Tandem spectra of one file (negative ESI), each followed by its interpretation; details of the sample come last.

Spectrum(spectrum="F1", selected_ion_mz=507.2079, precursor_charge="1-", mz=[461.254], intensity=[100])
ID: Tentative composition C22H35O13-. This scan alone may not settle the call. Some main peaks are unassigned, so the spectrum may be mixed. tR 42.1 min. Energy setting: 35.

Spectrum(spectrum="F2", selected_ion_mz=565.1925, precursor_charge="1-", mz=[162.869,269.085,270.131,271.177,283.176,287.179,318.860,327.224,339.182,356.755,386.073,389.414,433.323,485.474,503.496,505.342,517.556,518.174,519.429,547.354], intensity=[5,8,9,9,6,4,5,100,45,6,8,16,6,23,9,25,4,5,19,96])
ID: Tentative composition C27H33O13-. This scan alone may not settle the call. Some main peaks are unassigned, so the spectrum may be mixed. tR 42.7 min. Energy setting: 35.

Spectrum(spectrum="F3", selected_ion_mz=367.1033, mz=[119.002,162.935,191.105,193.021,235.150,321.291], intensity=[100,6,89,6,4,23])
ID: Tentative composition C17H19O9-. Another ion of the same compound would help confirm this. Some main peaks are unassigned, so the spectrum may be mixed. tR 42.5 min. Energy setting: 35.

Spectrum(spectrum="F4", selected_ion_mz=609.1455, precursor_charge="1-", mz=[269.045,270.142,271.140,300.101,301.124,343.189], intensity=[6,6,7,36,100,8], ann=["C15H9O5-","","","C17H16O5-•","C21H17O2-",""])
ID: Tentative composition C27H29O16-. tR 42.2 min. Energy setting: 35.

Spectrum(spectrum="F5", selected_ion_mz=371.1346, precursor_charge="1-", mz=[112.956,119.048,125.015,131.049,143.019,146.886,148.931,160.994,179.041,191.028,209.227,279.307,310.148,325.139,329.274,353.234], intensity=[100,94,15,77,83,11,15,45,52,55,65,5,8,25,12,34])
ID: Tentative composition C17H23O9-. Some main peaks are unassigned, so the spectrum may be mixed. tR 42.2 min. Energy setting: 35.

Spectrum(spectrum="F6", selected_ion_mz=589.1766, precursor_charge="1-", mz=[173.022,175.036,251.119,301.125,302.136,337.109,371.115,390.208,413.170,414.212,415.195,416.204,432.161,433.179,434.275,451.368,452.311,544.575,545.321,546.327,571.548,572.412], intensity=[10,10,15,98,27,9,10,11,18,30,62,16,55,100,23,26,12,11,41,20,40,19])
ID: Formula candidates: C19H34N4O15P- 0.54. The first would be C19H35N4O15P as [M-H]-. Under C19H34N4O15P-: peaks explained: 433.179 C13H29N4O12-, 432.161 C17H26N3O10-, 416.204 C18H30N3O8-, 413.170 C15H30N2O9P-, 337.109 C8H21N2O12-, 302.136 C12H20N3O6-, 301.125 C9H21N2O9-, 251.119 C16H15N2O-, 175.036 C5H7N2O5-, 173.022 C3H10O6P-. tR 42.7 min. Energy setting: 35.

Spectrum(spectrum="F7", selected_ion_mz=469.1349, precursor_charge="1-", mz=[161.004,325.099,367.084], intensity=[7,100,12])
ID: Tentative composition C21H25O12-. This scan alone may not settle the call. Some main peaks are unassigned, so the spectrum may be mixed. tR 42.8 min. Energy setting: 35.

Spectrum(spectrum="F8", selected_ion_mz=565.1924, precursor_charge="1-", mz=[268.973,271.157,327.159,339.159,356.422,357.071,389.220,447.393,505.448,533.690,547.471], intensity=[4,5,66,100,9,12,11,4,5,6,17], ann=["","","C20H23O4-","C21H23O4-","","","","","","",""])
ID: Tentative composition C27H33O13-. tR 42.7 min. Energy setting: 35.

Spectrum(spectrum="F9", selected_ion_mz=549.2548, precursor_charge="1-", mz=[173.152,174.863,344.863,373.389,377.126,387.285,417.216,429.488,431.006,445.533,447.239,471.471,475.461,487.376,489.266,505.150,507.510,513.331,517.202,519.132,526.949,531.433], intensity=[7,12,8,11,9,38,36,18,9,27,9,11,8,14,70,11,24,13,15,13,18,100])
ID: Tentative composition C25H41O13-. Some main peaks are unassigned, so the spectrum may be mixed. tR 42.2 min. Energy setting: 35.

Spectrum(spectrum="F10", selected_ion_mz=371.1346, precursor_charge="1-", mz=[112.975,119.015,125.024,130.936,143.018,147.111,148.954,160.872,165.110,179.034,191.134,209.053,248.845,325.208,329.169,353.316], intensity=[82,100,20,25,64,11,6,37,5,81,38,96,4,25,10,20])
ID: Tentative composition C17H23O9-. Some main peaks are unassigned, so the spectrum may be mixed. tR 42.1 min. Energy setting: 35.

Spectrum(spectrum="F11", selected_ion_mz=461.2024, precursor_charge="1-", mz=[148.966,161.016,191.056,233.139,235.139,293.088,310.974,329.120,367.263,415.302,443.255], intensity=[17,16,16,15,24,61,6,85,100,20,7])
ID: Tentative composition C21H33O11-. Some main peaks are unassigned, so the spectrum may be mixed. tR 42.4 min. Energy setting: 35.

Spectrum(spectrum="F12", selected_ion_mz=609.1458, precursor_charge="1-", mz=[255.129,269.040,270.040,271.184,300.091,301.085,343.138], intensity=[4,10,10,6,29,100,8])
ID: Tentative composition C27H29O16-. This scan alone may not settle the call. tR 42.2 min. Energy setting: 35.

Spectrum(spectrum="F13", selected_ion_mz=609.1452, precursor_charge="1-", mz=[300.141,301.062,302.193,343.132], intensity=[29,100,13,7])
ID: The ion is C27H29O16-. This scan alone may not settle the call. Some main peaks are unassigned, so the spectrum may be mixed. tR 42.2 min. Energy setting: 35.

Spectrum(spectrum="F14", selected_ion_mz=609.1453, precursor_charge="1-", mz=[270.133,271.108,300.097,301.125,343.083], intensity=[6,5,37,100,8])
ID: The ion is C27H29O16-. This scan alone may not settle the call. tR 42.2 min. Energy setting: 35.

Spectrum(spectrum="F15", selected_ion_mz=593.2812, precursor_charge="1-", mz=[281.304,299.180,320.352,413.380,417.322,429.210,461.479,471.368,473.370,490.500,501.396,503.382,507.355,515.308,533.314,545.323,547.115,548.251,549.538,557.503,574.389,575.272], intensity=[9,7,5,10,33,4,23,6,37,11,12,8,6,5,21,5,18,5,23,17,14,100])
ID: Tentative composition C27H45O14-. Some main peaks are unassigned, so the spectrum may be mixed. tR 42.4 min. Energy setting: 35.

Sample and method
Listed for the study as a whole: Petroselinum crispum, blank sample
MS platform: LTQ-FT (Thermo Fisher Scientific)
Sample metadata: cultivar: Paramount; treatment: cultivation shelf grown; tissue: shoot
Dataset: LC-MS analysis of parsley
Accession: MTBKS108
